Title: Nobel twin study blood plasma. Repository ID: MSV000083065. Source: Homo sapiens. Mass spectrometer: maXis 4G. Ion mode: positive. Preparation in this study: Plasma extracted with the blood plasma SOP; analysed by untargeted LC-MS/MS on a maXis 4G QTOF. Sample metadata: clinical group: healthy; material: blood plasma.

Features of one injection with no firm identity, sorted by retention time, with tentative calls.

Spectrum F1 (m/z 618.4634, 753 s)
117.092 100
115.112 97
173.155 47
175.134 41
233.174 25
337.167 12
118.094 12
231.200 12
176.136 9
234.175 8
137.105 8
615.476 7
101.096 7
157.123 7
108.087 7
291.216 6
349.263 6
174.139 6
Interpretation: Low-mass fragments fit 115.112 C7H15O+, 101.096 C6H13O+. Formula: undetermined. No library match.

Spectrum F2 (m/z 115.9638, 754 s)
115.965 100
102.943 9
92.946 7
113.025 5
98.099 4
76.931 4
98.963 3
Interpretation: Reads as inorganic or metal-containing ion. (p = 0.80)

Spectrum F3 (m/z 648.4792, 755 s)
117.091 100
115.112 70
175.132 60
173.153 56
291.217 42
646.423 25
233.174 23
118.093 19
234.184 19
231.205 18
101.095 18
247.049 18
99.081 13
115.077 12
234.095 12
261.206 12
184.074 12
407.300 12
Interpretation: Low-mass fragments fit 117.091 C6H13O2+, 115.112 C7H15O+. Formula: undetermined. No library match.

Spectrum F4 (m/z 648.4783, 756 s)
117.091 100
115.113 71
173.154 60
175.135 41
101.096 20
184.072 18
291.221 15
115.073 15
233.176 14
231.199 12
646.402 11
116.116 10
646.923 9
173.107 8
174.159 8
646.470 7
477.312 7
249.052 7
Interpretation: Low-mass fragments fit 173.154 C10H21O2+, 173.107 C11H13N2+, 117.091 C6H13O2+, 101.096 C6H13O+. Formula: undetermined. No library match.

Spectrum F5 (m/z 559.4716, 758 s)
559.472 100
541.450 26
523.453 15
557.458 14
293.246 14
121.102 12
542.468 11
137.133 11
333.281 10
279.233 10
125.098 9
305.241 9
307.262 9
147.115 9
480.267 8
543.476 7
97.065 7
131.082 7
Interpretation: Best ion formula, uncertain: C36H63O4+.

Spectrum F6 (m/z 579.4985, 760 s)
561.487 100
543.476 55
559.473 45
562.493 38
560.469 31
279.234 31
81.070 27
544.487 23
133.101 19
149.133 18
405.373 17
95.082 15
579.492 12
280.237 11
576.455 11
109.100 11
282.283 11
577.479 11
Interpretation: Composition C36H67O5+; not identified further.

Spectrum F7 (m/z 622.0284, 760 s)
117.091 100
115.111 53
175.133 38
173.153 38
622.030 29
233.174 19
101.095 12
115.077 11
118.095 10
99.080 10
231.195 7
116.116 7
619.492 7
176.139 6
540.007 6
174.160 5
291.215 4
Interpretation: Low-mass fragments fit 174.160 C8H20N3O+, 117.091 C6H13O2+, 99.080 C6H11O+. Formula: undetermined. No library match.

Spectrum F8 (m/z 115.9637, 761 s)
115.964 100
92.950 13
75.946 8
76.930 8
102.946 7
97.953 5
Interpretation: Reads as inorganic or metal-containing ion. (p = 0.80)

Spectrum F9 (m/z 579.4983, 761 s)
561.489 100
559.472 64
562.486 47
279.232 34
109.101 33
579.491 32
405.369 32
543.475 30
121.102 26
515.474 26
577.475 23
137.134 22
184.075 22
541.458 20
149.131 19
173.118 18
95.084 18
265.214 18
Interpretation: Composition C36H67O5+; not identified further.

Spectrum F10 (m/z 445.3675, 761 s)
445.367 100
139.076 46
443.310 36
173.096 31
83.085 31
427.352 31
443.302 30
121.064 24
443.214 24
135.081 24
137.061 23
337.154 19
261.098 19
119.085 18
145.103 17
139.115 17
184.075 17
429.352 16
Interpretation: Low-mass fragments fit 135.081 C9H11O+, 121.064 C8H9O+, 83.085 C6H11+. Formula: undetermined. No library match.

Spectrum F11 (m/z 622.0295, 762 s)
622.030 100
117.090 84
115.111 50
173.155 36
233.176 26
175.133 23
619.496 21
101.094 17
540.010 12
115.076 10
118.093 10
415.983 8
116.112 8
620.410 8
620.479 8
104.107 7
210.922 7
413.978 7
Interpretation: Low-mass fragments fit 104.107 C5H14NO+. Formula: undetermined. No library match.

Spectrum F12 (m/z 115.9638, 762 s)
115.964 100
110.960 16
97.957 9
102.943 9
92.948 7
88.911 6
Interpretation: Reads as inorganic or metal-containing ion. (p = 0.80)

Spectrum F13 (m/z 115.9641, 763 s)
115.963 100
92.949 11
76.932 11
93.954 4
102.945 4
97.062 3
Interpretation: Reads as inorganic or metal-containing ion. (p = 0.65)

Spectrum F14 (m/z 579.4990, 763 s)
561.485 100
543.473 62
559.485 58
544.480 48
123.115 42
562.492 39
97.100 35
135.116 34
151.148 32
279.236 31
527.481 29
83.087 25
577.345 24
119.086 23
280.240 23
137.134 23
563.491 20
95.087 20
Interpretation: Composition C36H67O5+; not identified further. A better scan would help confirm this.

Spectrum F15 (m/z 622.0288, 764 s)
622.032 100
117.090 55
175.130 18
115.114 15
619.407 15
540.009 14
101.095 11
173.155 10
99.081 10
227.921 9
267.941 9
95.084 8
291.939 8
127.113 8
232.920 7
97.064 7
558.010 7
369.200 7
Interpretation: Low-mass fragments fit 99.081 C6H11O+, 97.064 C6H9O+. Formula: undetermined. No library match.
